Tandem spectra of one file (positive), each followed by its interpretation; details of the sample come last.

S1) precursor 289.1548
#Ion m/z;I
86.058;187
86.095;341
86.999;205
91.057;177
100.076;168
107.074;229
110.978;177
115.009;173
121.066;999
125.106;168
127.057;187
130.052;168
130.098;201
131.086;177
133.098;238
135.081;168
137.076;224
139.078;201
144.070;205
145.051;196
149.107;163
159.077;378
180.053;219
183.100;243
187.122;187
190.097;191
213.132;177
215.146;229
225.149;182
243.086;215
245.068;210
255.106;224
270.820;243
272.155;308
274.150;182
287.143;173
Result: By mass alone: 159.077 C6H11N2O3+, 135.081 C9H11O+, 131.086 C10H11+, 130.098 C5H12N3O+, 121.066 C8H9O+, 100.076 C5H10NO+. tR 2.4 min.

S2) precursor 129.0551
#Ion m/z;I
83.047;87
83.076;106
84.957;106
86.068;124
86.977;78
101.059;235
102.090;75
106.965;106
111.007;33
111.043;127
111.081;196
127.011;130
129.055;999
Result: Likely formula C6H8O3 ([M+H]+, ion C6H9O3+). tR 2.4 min.

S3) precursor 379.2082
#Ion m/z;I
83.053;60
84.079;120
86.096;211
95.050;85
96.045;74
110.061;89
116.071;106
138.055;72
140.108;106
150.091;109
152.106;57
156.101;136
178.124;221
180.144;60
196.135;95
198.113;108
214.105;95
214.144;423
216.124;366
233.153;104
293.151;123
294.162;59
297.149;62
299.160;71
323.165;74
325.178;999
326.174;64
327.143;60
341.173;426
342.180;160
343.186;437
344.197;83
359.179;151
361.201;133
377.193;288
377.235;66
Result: Precursor loses 2 H2O to 343.186. Formula candidates: C16H31N2O8+, score 0.89. Top candidate: [M+H]+ of C16H30N2O8. If C16H31N2O8+: peaks explained: 343.186 C16H27N2O6+, 325.178 C16H25N2O5+, 299.160 C14H23N2O5+, 293.151 C15H21N2O4+, 216.124 C10H18NO4+, 214.144 C11H20NO3+, 198.113 C10H16NO3+, 178.124 C11H16NO+, 152.106 C9H14NO+, 150.091 C9H12NO+, 138.055 C7H8NO2+, 116.071 C5H10NO2+, 110.061 C6H8NO+, 96.045 C5H6NO+, 95.050 C6H7O+, 86.096 C5H12N+. tR 2.5 min.

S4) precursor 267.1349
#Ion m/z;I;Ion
75.065;64;
84.043;56;
84.080;154;C5H10N+
86.096;175;C5H12N+
91.056;51;
99.043;62;
103.055;57;C8H7+
110.069;83;
120.081;999;C8H10N+
121.080;109;
123.056;51;C6H7N2O+
129.104;60;
130.089;80;
132.067;53;
136.075;58;C8H10NO+
137.073;79;
144.062;47;
147.110;68;
160.112;83;C11H14N+
166.087;885;C9H12NO2+
167.089;56;
175.088;55;C10H11N2O+
175.118;70;
177.105;150;
200.130;65;C10H18NO3+
202.076;63;
203.119;56;C12H15N2O+
219.110;64;
221.131;183;
222.134;68;
239.144;61;
240.158;143;
247.111;78;
249.120;122;
250.136;68;
267.135;383;precursor
Result: Likely formula C13H18N2O4 ([M+H]+, ion C13H19N2O4+). Class: Carboxylic acids and derivatives. A better scan would help confirm this. tR 2.5 min.
Possible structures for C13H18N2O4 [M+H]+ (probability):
- 0.29 H-Thr-Phe-OH, CC(O)C(N)C(=O)NC(Cc1ccccc1)C(=O)O
- 0.03 2-(2-hydroxypropylcarbamoylamino)-3-phenylpropanoic acid, CC(O)CNC(=O)NC(Cc1ccccc1)C(=O)O
- 0.68 none of these

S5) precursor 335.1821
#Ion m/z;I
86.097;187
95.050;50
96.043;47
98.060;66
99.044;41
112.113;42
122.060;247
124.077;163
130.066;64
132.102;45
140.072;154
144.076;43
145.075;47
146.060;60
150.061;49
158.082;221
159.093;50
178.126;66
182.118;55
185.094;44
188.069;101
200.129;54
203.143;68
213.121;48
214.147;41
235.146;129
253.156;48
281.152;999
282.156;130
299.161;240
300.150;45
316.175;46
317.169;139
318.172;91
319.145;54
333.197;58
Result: Precursor loses 2 H2O to 299.161. Formula candidates: C14H27N2O7+, score 0.88. Top candidate: [M+H]+ of C14H26N2O7. If C14H27N2O7+: fragments: 299.161 C14H23N2O5+, 281.152 C14H21N2O4+, 253.156 C13H21N2O3+, 200.129 C10H18NO3+, 182.118 C10H16NO2+, 159.093 C10H11N2+, 158.082 C7H12NO3+, 146.060 C9H8NO+, 145.075 C9H9N2+, 140.072 C7H10NO2+, 132.102 C6H14NO2+, 130.066 C9H8N+, 124.077 C7H10NO+, 122.060 C7H8NO+, 112.113 C7H14N+, 99.044 C5H7O2+, 98.060 C5H8NO+, 86.097 C5H12N+. tR 2.5 min.

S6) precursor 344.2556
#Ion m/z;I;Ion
84.080;53;
85.028;167;C4H5O2+
86.097;999;C5H12N+
95.087;96;C7H11+
97.027;61;
105.033;108;C7H5O+
119.087;90;C9H11+
137.099;47;
145.074;48;
147.085;48;
148.114;70;
151.076;58;C9H11O2+
153.065;50;
163.075;256;C10H11O2+
164.082;105;
165.091;73;C10H13O2+
165.138;145;
166.090;73;
178.123;47;C11H16NO+
181.052;105;
181.092;52;
183.108;64;
183.152;84;
185.166;583;C10H21N2O+
186.168;90;
199.180;52;
200.123;54;
211.146;59;
213.160;320;C11H21N2O2+
229.153;50;
231.175;135;C16H23O+
245.189;64;
265.184;54;
288.172;61;
325.216;76;
342.221;89;
Result: Tentative composition C17H34N3O4+. tR 2.8 min.
Possible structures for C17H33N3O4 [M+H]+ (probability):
- 0.14 Ile-Val-Ile, CCC(C)C(N)C(=O)NC(C(=O)NC(C(=O)O)C(C)CC)C(C)C
- 0.06 Val-Ile-Ile, CCC(C)C(NC(=O)C(NC(=O)C(N)C(C)C)C(C)CC)C(=O)O
- 0.06 Leu-Val-Ile, CCC(C)C(NC(=O)C(NC(=O)C(N)CC(C)C)C(C)C)C(=O)O
- 0.04 Leu-Val-Leu, CC(C)CC(N)C(=O)NC(C(=O)NC(CC(C)C)C(=O)O)C(C)C
- 0.04 Ile-Val-Leu, CCC(C)C(N)C(=O)NC(C(=O)NC(CC(C)C)C(=O)O)C(C)C
- 0.66 none of these

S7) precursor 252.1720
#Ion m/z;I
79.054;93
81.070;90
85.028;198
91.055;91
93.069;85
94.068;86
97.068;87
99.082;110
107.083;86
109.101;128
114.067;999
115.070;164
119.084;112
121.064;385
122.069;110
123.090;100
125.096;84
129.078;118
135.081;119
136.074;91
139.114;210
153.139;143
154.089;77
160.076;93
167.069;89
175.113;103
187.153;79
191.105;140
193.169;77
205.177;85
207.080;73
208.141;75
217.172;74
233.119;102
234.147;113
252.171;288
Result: By mass alone: 153.139 C9H17N2+, 135.081 C9H11O+, 109.101 C8H13+, 91.055 C7H7+, 85.028 C4H5O2+, 81.070 C6H9+, 79.054 C6H7+. Formula candidates: C13H22N3O2+, score 0.15. tR 2.9 min.

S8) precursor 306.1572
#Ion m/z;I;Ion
86.096;51;C5H12N+
110.032;21;
118.064;28;
119.037;33;
122.097;22;C8H12N+
123.082;26;C8H11O+
127.042;23;
130.067;26;
132.084;21;
136.062;351;C5H6N5+
137.064;36;
143.074;28;
144.081;97;C10H10N+
152.057;146;C5H6N5O+
153.059;30;
153.094;32;
158.118;26;C8H16NO2+
159.091;57;C10H11N2+
160.109;25;C6H14N3O2+
162.080;53;C9H10N2O+•
164.107;24;C10H14NO+
179.119;23;C10H15N2O+
205.120;24;
216.100;76;C11H12N4O+•
225.117;24;
233.132;45;
259.115;24;
262.184;23;
286.208;30;
288.141;24;
288.199;30;
289.147;24;
289.192;25;
290.178;33;
304.194;40;
306.158;999;precursor
Result: Likely formula C14H19N5O3 ([M+H]+, ion C14H20N5O3+). A better scan would help confirm this. tR 2.9 min.

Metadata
Sample origin: Homo sapiens
Instrument: maXis
Recent antibiotic use: <1 month
Material: stool
Extract: ethanol extraction
Title: CMI - UVA Fecal Metabolomics 10.11.2018
Repository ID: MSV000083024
